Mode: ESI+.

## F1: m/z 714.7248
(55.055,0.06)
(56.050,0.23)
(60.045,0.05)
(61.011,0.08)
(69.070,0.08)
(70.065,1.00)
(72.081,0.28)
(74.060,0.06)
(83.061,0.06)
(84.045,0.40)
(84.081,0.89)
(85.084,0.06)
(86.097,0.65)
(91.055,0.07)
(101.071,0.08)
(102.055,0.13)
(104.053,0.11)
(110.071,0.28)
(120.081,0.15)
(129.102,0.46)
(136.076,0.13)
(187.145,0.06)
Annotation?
Fragments with one fitting formula: 136.076 C8H10NO+, 129.102 C6H13N2O+, 120.081 C8H10N+, 110.071 C5H8N3+, 102.055 C4H8NO2+, 101.071 C4H9N2O+, 91.055 C7H7+, 86.097 C5H12N+, 84.081 C5H10N+, 84.045 C4H6NO+, 83.061 C4H7N2+, 74.060 C3H8NO+, 72.081 C4H10N+, 70.065 C4H8N+, 69.070 C5H9+, 56.050 C3H6N+, 55.055 C4H7+. Often a marker: 120.081 (phenylalanine immonium), 110.071 (histidine immonium), 86.097 (leucine or isoleucine immonium); isomers are possible. Eluted at 360 s.

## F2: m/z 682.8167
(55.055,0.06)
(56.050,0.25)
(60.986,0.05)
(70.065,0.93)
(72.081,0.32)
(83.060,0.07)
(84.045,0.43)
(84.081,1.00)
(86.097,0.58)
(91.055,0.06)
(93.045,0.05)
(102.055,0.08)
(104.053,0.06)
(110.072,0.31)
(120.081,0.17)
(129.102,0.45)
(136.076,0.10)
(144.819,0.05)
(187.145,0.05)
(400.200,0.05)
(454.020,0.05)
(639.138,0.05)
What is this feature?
Fragments with one fitting formula: 136.076 C8H10NO+, 129.102 C6H13N2O+, 120.081 C8H10N+, 110.072 C5H8N3+, 102.055 C4H8NO2+, 93.045 C5H5N2+, 91.055 C7H7+, 86.097 C5H12N+, 84.081 C5H10N+, 84.045 C4H6NO+, 83.060 C4H7N2+, 72.081 C4H10N+, 70.065 C4H8N+, 56.050 C3H6N+, 55.055 C4H7+. Often a marker: 120.081 (phenylalanine immonium), 110.072 (histidine immonium), 86.097 (leucine or isoleucine immonium); isomers are possible. Eluted at 373 s.

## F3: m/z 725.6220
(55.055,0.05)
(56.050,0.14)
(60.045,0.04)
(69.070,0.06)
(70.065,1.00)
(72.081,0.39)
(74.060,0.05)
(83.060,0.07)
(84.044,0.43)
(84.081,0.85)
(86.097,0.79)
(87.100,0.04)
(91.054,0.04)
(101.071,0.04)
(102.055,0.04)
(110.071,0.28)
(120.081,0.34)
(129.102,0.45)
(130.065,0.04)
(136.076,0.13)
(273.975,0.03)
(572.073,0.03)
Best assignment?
Fragments with one fitting formula: 136.076 C8H10NO+, 129.102 C6H13N2O+, 120.081 C8H10N+, 110.071 C5H8N3+, 86.097 C5H12N+, 84.081 C5H10N+, 84.044 C4H6NO+, 83.060 C4H7N2+, 74.060 C3H8NO+, 72.081 C4H10N+, 70.065 C4H8N+, 69.070 C5H9+, 56.050 C3H6N+. Often a marker: 120.081 (phenylalanine immonium), 110.071 (histidine immonium), 86.097 (leucine or isoleucine immonium); isomers are possible. Eluted at 363 s.

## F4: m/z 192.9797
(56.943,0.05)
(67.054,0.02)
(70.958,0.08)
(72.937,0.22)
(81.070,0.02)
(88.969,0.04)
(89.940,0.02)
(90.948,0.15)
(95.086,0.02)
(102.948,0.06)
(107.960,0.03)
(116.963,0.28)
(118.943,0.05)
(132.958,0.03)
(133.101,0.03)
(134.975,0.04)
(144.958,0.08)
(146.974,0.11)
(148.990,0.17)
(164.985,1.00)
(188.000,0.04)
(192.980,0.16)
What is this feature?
Reads as iron adduct ion (FeC4H9O5+). Eluted at 450 s.

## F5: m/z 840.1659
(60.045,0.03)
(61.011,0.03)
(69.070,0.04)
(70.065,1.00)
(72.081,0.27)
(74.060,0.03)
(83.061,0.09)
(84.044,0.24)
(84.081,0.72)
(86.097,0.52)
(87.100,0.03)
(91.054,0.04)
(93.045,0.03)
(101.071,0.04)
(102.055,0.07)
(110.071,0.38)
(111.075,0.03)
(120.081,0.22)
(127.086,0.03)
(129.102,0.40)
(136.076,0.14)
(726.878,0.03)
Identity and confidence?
Fragments with one fitting formula: 136.076 C8H10NO+, 129.102 C6H13N2O+, 120.081 C8H10N+, 110.071 C5H8N3+, 102.055 C4H8NO2+, 86.097 C5H12N+, 84.081 C5H10N+, 84.044 C4H6NO+, 83.061 C4H7N2+, 72.081 C4H10N+, 70.065 C4H8N+. Often a marker: 120.081 (phenylalanine immonium), 110.071 (histidine immonium), 86.097 (leucine or isoleucine immonium); isomers are possible. Eluted at 371 s.

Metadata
Species: Mus musculus
MS platform: Q Exactive
Preparation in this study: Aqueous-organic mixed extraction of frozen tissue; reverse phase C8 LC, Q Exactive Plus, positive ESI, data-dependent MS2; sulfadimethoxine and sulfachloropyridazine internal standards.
This injection: method: reverse phase C8, positive ESI, Q Exactive Plus, ddMS2; material: large intestine tissue; time: 12 days post infection; treatment: uninfected control; health: healthy; setting: 7.5 cm from anus
Dataset: Mice GIMap Large-Intestine Positive
